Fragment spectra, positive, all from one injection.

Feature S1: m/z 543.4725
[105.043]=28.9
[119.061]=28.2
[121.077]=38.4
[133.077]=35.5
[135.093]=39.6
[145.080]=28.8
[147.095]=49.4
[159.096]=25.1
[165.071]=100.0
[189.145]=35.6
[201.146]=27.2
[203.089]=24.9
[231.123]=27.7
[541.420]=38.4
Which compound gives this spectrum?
Fragments with one fitting formula: 119.061 C7H7N2+. tR 10.2 min.

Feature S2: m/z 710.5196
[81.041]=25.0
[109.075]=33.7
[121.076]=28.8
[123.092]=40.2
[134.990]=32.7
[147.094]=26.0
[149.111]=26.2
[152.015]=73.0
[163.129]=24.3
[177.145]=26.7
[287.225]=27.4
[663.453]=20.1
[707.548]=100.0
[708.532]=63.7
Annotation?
Fragments with one fitting formula: 123.092 C7H11N2+, 121.076 C7H9N2+. tR 10.4 min.

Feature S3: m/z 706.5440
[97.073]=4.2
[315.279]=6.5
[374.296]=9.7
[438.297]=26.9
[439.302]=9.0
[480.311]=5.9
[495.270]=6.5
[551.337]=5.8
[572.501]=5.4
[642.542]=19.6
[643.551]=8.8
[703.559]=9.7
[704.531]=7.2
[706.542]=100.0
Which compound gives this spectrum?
No confident match or formula. tR 10.4 min.

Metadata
Organism or sample type: Sarcophyton glaucum
Instrument: maXis
Preparation in this study: Dried coral extracted with dichloromethane-methanol (1:1); reverse-phase C18 LC, ESI positive mode on a Bruker maXis QTOF.
Sample metadata: material: soft coral, dried; setting: marine, 5-30 m depth; extract: dichloromethane-methanol (1:1); method: C18 reverse phase, ESI positive, maXis
Project: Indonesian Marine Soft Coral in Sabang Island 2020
Keywords: Diterpenoid, Cembrane, Sabang Island
